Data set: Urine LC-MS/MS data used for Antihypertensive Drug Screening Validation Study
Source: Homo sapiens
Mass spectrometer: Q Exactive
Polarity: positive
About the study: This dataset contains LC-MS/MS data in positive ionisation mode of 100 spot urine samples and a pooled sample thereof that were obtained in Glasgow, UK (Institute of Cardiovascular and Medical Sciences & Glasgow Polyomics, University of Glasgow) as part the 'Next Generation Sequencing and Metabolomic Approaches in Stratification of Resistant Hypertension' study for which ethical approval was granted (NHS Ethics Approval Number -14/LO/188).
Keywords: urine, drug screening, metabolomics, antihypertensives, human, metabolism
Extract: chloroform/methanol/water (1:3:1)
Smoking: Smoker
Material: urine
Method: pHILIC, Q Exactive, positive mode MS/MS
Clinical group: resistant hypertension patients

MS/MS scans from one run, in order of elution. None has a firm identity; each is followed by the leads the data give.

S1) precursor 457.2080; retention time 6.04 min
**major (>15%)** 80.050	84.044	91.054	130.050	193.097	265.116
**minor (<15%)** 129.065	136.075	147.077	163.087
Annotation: Small ions: 147.077 C5H11N2O3+, 136.075 C8H10NO+, 130.050 C5H8NO3+, 91.054 C7H7+, 84.044 C4H6NO+, 80.050 C5H6N+. Commonly read as 91.054 (benzyl or tropylium), 84.044 (glutamate or glutamine fragment), though other structures fit.

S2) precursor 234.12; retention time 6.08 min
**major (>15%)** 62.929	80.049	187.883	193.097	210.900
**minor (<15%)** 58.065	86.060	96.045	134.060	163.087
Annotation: Small ions: 96.045 C5H6NO+, 80.049 C5H6N+, 58.065 C3H8N+.

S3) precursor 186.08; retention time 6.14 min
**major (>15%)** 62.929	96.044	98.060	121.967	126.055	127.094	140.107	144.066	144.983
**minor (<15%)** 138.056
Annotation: Not annotated.

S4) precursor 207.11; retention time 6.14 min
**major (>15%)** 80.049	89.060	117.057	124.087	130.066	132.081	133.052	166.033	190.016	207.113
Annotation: Small ions: 89.060 C4H9O2+, 80.049 C5H6N+. Commonly read as 89.060 (polyethylene glycol unit), though other structures fit.

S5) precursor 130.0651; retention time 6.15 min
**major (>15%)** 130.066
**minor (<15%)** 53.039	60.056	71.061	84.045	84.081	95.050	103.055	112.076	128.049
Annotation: Small ions: 128.049 C9H6N+, 103.055 C8H7+, 53.039 C4H5+.

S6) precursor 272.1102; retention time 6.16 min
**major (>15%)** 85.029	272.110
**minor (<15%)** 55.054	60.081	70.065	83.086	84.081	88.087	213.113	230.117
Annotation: Small ions: 85.029 C4H5O2+, 84.081 C5H10N+, 83.086 C6H11+, 70.065 C4H8N+, 55.054 C4H7+. Commonly read as 85.029 (the acylcarnitine marker), 70.065 (proline immonium), though other structures fit.

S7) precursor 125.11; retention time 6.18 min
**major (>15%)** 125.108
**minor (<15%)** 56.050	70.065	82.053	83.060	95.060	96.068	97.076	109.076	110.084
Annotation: No annotation.

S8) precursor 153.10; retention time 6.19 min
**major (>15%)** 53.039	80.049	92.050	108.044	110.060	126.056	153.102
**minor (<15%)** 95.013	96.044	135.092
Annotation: Small ions: 80.049 C5H6N+.

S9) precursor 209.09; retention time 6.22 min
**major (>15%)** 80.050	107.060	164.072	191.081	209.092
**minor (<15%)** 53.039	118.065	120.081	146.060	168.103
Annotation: Small ions: 80.050 C5H6N+, 53.039 C4H5+.

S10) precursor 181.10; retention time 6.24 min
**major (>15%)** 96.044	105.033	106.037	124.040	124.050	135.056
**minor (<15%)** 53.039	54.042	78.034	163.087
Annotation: Small ions: 53.039 C4H5+.

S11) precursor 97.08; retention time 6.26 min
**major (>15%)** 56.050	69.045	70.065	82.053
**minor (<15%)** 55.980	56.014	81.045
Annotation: Unassigned.

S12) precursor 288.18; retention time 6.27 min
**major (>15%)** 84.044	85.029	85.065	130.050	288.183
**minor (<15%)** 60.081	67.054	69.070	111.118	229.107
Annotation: Small ions: 130.050 C5H8NO3+, 85.065 C5H9O+, 85.029 C4H5O2+, 84.044 C4H6NO+, 69.070 C5H9+, 67.054 C5H7+, 60.081 C3H10N+. Commonly read as 85.029 (the acylcarnitine marker), 84.044 (glutamate or glutamine fragment), though other structures fit.

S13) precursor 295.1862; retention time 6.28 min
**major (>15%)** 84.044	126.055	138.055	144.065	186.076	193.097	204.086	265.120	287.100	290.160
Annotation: Small ions: 84.044 C4H6NO+. Commonly read as 84.044 (glutamate or glutamine fragment), though other structures fit.

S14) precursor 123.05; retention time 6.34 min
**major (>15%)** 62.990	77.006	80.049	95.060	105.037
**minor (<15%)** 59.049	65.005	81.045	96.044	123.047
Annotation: No annotation.

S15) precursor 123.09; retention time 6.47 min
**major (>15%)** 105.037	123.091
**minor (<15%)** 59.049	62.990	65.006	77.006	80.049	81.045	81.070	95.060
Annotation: Small ions: 95.060 C5H7N2+, 81.045 C4H5N2+, 80.049 C5H6N+.

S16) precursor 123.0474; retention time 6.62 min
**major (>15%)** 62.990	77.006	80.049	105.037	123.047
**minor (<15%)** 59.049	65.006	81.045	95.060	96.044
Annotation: Small ions: 59.049 C3H7O+.

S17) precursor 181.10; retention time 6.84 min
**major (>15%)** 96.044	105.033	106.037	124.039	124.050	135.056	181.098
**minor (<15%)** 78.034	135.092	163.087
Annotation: Unknown.

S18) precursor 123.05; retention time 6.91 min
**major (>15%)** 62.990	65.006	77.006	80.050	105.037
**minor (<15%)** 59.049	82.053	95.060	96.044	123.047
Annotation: Unknown.

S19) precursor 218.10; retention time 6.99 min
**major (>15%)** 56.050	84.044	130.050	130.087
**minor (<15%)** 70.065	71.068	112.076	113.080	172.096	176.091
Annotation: Small ions: 172.096 C8H14NO3+, 56.050 C3H6N+.

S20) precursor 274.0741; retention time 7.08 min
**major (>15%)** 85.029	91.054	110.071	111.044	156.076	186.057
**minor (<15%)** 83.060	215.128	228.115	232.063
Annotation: Small ions: 111.044 C6H7O2+, 110.071 C5H8N3+, 91.054 C7H7+, 85.029 C4H5O2+, 83.060 C4H7N2+. Commonly read as 110.071 (histidine immonium), 91.054 (benzyl or tropylium), though other structures fit.

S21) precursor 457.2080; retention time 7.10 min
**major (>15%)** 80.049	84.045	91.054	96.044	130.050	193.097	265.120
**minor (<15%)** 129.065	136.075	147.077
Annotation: Small ions: 136.075 C8H10NO+, 130.050 C5H8NO3+, 129.065 C5H9N2O2+, 96.044 C5H6NO+, 91.054 C7H7+, 84.045 C4H6NO+, 80.049 C5H6N+. Commonly read as 91.054 (benzyl or tropylium), 84.045 (glutamate or glutamine fragment), though other structures fit.

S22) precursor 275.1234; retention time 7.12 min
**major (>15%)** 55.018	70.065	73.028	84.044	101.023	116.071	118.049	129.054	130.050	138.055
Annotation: Small ions: 138.055 C7H8NO2+, 130.050 C5H8NO3+, 129.054 C6H9O3+, 118.049 C4H8NO3+, 116.071 C5H10NO2+, 101.023 C4H5O3+, 84.044 C4H6NO+, 73.028 C3H5O2+, 70.065 C4H8N+, 55.018 C3H3O+. Commonly read as 84.044 (glutamate or glutamine fragment), 70.065 (proline immonium), though other structures fit.

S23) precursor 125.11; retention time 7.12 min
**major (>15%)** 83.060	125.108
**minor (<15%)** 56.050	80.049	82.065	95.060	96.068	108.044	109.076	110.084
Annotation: No confident match or formula.

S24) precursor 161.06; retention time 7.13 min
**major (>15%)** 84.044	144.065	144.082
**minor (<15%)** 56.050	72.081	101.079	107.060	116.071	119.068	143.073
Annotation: Small ions: 84.044 C4H6NO+, 56.050 C3H6N+. Commonly read as 84.044 (glutamate or glutamine fragment), though other structures fit.

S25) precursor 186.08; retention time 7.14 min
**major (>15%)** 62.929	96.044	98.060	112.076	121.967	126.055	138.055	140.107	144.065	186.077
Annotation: Small ions: 112.076 C6H10NO+.

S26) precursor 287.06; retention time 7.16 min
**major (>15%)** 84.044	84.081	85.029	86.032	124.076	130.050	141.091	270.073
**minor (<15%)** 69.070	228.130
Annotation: Small ions: 141.091 C8H13O2+, 85.029 C4H5O2+, 84.081 C5H10N+, 84.044 C4H6NO+, 69.070 C5H9+. Commonly read as 84.081 (lysine or pipecolate immonium), 84.044 (glutamate or glutamine fragment), though other structures fit.

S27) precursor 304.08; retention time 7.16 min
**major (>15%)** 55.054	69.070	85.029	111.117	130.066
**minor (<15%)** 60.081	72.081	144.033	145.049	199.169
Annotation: Small ions: 145.049 C6H9O4+, 85.029 C4H5O2+, 72.081 C4H10N+, 69.070 C5H9+, 60.081 C3H10N+, 55.054 C4H7+. Commonly read as 85.029 (the acylcarnitine marker), though other structures fit.

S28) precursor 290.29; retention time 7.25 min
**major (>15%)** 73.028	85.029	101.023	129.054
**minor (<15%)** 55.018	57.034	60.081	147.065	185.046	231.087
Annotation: Small ions: 85.029 C4H5O2+, 73.028 C3H5O2+, 60.081 C3H10N+, 57.034 C3H5O+, 55.018 C3H3O+. Commonly read as 85.029 (the acylcarnitine marker), though other structures fit.

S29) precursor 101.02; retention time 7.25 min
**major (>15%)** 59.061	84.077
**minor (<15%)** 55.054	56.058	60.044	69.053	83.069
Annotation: Unassigned.

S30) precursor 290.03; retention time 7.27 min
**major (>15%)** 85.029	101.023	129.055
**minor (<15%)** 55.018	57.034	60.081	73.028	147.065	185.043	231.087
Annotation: Small ions: 85.029 C4H5O2+, 73.028 C3H5O2+, 60.081 C3H10N+, 57.034 C3H5O+, 55.018 C3H3O+. Commonly read as 85.029 (the acylcarnitine marker), though other structures fit.
